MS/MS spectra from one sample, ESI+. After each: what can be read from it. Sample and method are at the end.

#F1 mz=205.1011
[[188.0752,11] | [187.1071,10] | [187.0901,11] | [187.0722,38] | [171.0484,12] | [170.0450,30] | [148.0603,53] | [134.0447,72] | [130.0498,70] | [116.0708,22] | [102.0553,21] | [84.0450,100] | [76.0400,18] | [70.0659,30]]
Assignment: Likely formula C7H13N3O4 ([M+H]+, ion C7H14N3O4+). Likely class: Carboxylic acids and derivatives. What was isolated is the M+1 isotope of that ion. Retention time: 106 s.

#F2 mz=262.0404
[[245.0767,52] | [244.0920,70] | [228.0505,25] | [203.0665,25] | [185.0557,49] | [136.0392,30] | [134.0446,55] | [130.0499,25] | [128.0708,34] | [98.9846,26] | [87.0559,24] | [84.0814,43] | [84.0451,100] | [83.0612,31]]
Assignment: Small ions: 84.0814 C5H10N+, 84.0451 C4H6NO+. Retention time: 108 s.

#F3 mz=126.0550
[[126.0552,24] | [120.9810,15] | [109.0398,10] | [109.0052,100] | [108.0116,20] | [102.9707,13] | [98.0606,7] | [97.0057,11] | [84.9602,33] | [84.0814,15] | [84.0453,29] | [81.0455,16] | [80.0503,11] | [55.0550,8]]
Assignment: Tentative composition C6H8NO2+. Retention time: 108 s.

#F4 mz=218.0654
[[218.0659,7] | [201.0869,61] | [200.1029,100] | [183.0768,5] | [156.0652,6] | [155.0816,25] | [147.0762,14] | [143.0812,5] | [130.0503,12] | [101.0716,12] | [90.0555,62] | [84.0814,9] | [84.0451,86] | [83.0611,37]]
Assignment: Tentative composition C8H12NO6+. This scan alone may not settle the call. Much of the strong signal is not assigned to this ion. Retention time: 109 s.

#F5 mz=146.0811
[[146.0808,1] = C6H12NO3+ (precursor) | [129.0857,1] | [100.0760,2] | [87.0446,100] = C4H7O2+ | [86.0607,2] | [60.0816,52] = C3H10N+]
Assignment: Likely formula C6H11NO3 ([M+H]+, ion C6H12NO3+). Retention time: 109 s.

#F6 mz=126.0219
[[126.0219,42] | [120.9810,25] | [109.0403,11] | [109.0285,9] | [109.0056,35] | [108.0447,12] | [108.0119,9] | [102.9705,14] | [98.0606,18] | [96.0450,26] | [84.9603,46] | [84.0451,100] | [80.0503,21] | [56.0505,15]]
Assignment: Tentative composition C2H8NO3S+. This spectrum alone may not be enough to confirm it. Retention time: 111 s.

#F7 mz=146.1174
[[146.1174,100] = C7H16NO2+ (precursor) | [129.0853,1] | [87.0446,58] = C4H7O2+ | [86.0607,1] | [60.0817,31] = C3H10N+ | [58.0665,1]]
Assignment: Tentatively Deoxycarnitine, C[N+](C)(C)CCCC(=O)O (C7H16NO2, [M]+). Retention time: 111 s.
Candidates for C7H16NO2 [M]+, with the chance of each: Deoxycarnitine, C[N+](C)(C)CCCC(=O)O: 0.67; Acetylcholine, CC(=O)OCC[N+](C)(C)C: 0.16; not listed: 0.17

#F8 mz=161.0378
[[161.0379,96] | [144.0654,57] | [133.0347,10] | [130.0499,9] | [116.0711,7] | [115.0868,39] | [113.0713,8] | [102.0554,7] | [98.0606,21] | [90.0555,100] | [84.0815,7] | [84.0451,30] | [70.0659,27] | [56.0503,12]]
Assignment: Small ions: 113.0713 C5H9N2O+, 102.0554 C4H8NO2+, 98.0606 C5H8NO+, 84.0451 C4H6NO+. Retention time: 111 s.

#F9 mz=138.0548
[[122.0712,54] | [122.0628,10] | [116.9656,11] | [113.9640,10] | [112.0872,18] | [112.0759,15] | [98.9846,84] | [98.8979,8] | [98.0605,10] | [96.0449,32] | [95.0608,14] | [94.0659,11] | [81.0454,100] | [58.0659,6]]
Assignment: Tentative composition C7H8NO2+. Possibly formed in the source. Much of the strong signal is not assigned to this ion. Retention time: 112 s.

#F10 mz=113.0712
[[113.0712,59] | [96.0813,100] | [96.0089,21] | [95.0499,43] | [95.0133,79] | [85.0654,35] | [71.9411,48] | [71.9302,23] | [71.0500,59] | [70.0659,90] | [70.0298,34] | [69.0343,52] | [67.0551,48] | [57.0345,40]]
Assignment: Tentative composition C5H9N2O+. This scan alone may not settle the call. Retention time: 116 s.

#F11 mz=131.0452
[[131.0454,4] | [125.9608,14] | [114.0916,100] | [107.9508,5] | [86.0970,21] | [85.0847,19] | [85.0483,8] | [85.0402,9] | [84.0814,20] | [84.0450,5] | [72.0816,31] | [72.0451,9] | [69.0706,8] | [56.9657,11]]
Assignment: Tentative composition C4H7N2O3+. This ion alone may not settle the call. Much of the strong signal is not assigned to this ion. Retention time: 116 s.

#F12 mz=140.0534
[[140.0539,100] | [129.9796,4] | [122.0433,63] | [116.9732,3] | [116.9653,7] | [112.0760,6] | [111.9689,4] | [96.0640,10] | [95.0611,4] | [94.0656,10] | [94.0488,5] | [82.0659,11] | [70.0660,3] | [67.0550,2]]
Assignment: Composition C6H7N2O2+; not identified further. What was isolated is the M+1 isotope of that ion. Retention time: 120 s.

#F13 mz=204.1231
[[186.0953,15] | [168.0656,8] | [144.0651,11] = C6H10NO3+ | [138.0549,28] = C7H8NO2+ | [129.1026,19] | [126.0551,18] = C6H8NO2+ | [117.0742,100] | [116.0708,75] = C5H10NO2+ | [84.0813,24] = C5H10N+ | [84.0450,8] = C4H6NO+ | [71.0693,16] | [70.0659,16] = C4H8N+ | [61.0486,11] | [60.0452,44] = C2H6NO+]
Assignment: Tentative composition C9H18NO4+. Likely class: Carboxylic acids and derivatives. This scan alone may not settle the call. Retention time: 124 s.

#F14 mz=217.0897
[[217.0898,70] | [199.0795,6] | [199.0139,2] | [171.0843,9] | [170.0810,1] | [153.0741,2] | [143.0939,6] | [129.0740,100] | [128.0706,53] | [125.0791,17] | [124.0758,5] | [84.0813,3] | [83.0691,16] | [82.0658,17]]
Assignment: Composition C9H14NO5+; not identified further. What was isolated is the M+1 isotope of that ion. Retention time: 127 s.

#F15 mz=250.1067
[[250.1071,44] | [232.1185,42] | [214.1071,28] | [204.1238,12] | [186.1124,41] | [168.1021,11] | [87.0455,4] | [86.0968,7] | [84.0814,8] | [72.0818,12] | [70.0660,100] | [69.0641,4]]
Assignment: Small ions: 86.0968 C5H12N+, 84.0814 C5H10N+. Retention time: 130 s.

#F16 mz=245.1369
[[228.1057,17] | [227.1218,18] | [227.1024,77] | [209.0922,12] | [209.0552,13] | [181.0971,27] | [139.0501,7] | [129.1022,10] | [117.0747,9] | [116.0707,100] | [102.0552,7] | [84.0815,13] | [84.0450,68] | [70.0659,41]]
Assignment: Small ions: 129.1022 C6H13N2O+, 84.0815 C5H10N+, 84.0450 C4H6NO+, 70.0659 C4H8N+. Retention time: 132 s.

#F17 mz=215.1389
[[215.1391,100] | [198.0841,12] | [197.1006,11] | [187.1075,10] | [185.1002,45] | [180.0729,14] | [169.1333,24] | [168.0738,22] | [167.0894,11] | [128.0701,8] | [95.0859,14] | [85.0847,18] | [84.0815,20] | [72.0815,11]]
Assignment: Composition C10H19N2O3+; not identified further. This scan alone may not settle the call. Retention time: 133 s.

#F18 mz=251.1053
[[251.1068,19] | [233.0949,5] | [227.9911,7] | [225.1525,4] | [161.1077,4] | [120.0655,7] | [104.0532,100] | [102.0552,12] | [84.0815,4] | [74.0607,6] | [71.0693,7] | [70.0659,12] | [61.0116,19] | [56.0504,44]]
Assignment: Small ions: 120.0655 C4H10NO3+, 102.0552 C4H8NO2+, 74.0607 C3H8NO+, 70.0659 C4H8N+. Retention time: 133 s.

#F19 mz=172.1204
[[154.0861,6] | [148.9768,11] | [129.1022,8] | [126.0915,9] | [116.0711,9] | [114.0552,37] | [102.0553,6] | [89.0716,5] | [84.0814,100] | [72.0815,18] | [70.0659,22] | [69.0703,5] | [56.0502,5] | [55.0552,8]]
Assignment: Small ions: 129.1022 C6H13N2O+, 126.0915 C7H12NO+, 116.0711 C5H10NO2+, 114.0552 C5H8NO2+, 102.0553 C4H8NO2+, 89.0716 C3H9N2O+. Retention time: 135 s.

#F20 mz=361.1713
[[245.0765,10] | [229.1176,20] | [215.1026,14] = C9H15N2O4+ | [201.1235,30] = C9H17N2O3+ | [187.1075,36] = C8H15N2O3+ | [183.1126,24] = C9H15N2O2+ | [148.0601,21] = C5H10NO4+ | [134.0448,24] = C4H8NO4+ | [130.0502,11] = C5H8NO3+ | [102.0554,19] = C4H8NO2+ | [88.0398,13] = C3H6NO2+ | [86.0970,68] = C5H12N+ | [84.0449,16] = C4H6NO+ | [72.0815,100] = C4H10N+]
Assignment: Likely formula C14H24N4O7 ([M+H]+, ion C14H25N4O7+). Retention time: 137 s.
Candidates for C14H24N4O7 [M+H]+, with the chance of each: Glu-Val-Asn, CC(C)C(NC(=O)C(N)CCC(=O)O)C(=O)NC(CC(N)=O)C(=O)O: 0.21; Val-Glu-Asn, CC(C)C(N)C(=O)NC(CCC(=O)O)C(=O)NC(CC(N)=O)C(=O)O: 0.13; CC(C)C(NC(=O)C(CCC(=O)O)NC(=O)C(N)CC(=O)O)C(N)=O: 0.06; not listed: 0.60

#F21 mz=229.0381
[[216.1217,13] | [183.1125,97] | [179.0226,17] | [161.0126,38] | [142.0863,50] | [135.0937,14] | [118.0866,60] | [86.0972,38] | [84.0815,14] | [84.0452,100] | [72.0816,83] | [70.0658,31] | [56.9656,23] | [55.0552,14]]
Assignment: Small ions: 84.0452 C4H6NO+, 70.0658 C4H8N+. Retention time: 141 s.

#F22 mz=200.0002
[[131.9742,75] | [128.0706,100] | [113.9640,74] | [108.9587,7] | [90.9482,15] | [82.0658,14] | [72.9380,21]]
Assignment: Reads as inorganic or metal-containing ion. Retention time: 180 s.

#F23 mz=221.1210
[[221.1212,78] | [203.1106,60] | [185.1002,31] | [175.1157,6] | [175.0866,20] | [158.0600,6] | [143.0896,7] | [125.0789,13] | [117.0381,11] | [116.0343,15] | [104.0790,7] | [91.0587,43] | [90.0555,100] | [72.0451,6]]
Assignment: Composition C9H18NO5+; not identified further. What was isolated is the M+1 isotope of that ion. Retention time: 276 s.

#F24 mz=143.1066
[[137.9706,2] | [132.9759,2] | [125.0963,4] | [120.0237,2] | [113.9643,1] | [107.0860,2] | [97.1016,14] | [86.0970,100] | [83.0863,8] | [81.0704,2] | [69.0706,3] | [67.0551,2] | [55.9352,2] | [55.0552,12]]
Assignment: Losses from the precursor: CH2O2 to 97.1016. Small ions: 97.1016 C7H13+, 86.0970 C5H12N+, 83.0863 C6H11+. Retention time: 280 s.

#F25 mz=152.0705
[[152.0704,30] = C8H10NO2+ (precursor) | [107.9604,6] | [107.0495,100] = C7H7O+]
Assignment: Composition C8H10NO2+; not identified further. This scan alone may not settle the call. Retention time: 283 s.

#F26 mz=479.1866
[[353.0464,7] = C10H13N2O12+ | [244.7929,7] | [204.0868,44] = C8H14NO5+ | [186.0759,22] = C8H12NO4+ | [168.0656,15] = C8H10NO3+ | [144.0654,21] = C6H10NO3+ | [138.0550,100] = C7H8NO2+ | [126.0550,25] = C6H8NO2+ | [113.9891,8] | [84.0450,9] = C4H6NO+]
Assignment: [M+H-H2O]+ of C19H32N2O13; probably (NAG)(NAM)-None, CC(=O)NC1C(OC2C(CO)OC(O)C(NC(C)=O)C2OC(C)C(=O)O)OC(CO)C(O)C1O or a near isomer. Likely class: Organooxygen compounds. Retention time: 317 s.
Candidates, with the chance of each: (NAG)(NAM)-None, CC(=O)NC1C(OC2C(CO)OC(O)C(NC(C)=O)C2OC(C)C(=O)O)OC(CO)C(O)C1O as [M+H-H2O]+: 0.48; (NAG)(anNAM)-None, CC(=O)NC1C(OC2C3COC(O3)C(NC(C)=O)C2OC(C)C(=O)O)OC(CO)C(O)C1O as [M+H]+: 0.07; beta-MurNAc-(1->4)-GlcpNAc, CC(=O)NC1C(O)OC(CO)C(OC2OC(CO)C(O)C(OC(C)C(=O)O)C2NC(C)=O)C1O as [M+H-H2O]+: 0.07; CC(=O)NC1C(OC(=O)C(C)OC2C(O)C(CO)OC(O)C2NC(C)=O)OC(CO)C(O)C1O as [M+H-H2O]+: 0.03; not listed: 0.35

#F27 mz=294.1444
[[277.1179,28] | [276.1342,55] = C14H18N3O3+ | [253.1473,7] | [231.1127,26] = C13H15N2O2+ | [230.1292,12] = C13H16N3O+ | [196.9535,6] | [166.0864,46] = C9H12NO2+ | [132.8878,6] | [120.0808,100] = C8H10N+ | [113.0059,7] | [101.0710,7] = C4H9N2O+ | [84.0449,46] = C4H6NO+ | [83.0610,52] = C4H7N2+ | [53.0463,5]]
Assignment: Tentatively Gln-Phe, NC(=O)CCC(N)C(=O)NC(Cc1ccccc1)C(=O)O or a related isomer (C14H19N3O4, [M+H]+). Likely class: Carboxylic acids and derivatives. Retention time: 331 s.
Candidates for C14H19N3O4 [M+H]+, with the chance of each: Gln-Phe, NC(=O)CCC(N)C(=O)NC(Cc1ccccc1)C(=O)O: 0.69; not listed: 0.31

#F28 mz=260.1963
[[260.1977,21] = C12H26N3O3+ (precursor) | [243.1689,14] | [204.1091,7] | [189.1226,16] | [157.8906,6] | [154.1115,6] | [147.1129,10] = C6H15N2O2+ | [146.0914,9] | [143.1176,9] = C7H15N2O+ | [132.1018,23] = C6H14NO2+ | [129.1024,24] = C6H13N2O+ | [101.0712,7] = C4H9N2O+ | [86.0970,21] = C5H12N+ | [84.0814,100] = C5H10N+]
Assignment: [M+H]+ of C12H25N3O3; probably H-Lys-Leu-OH, CC(C)CC(NC(=O)C(N)CCCCN)C(=O)O or a near isomer. Likely class: Carboxylic acids and derivatives. Retention time: 344 s.
Candidates for C12H25N3O3 [M+H]+, with the chance of each: H-Lys-Leu-OH, CC(C)CC(NC(=O)C(N)CCCCN)C(=O)O: 0.15; Lysyl-Isoleucine, CCC(C)C(NC(=O)C(N)CCCCN)C(=O)O: 0.05; not listed: 0.80

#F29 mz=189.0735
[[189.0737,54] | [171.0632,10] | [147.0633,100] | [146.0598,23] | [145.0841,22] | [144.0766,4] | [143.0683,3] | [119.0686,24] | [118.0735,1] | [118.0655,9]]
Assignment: Reads as siloxane background ion. Retention time: 346 s.

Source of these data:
Instrument: Q Exactive
Method: iterative inclusion list acquisition
Material: sewage sludge
Title: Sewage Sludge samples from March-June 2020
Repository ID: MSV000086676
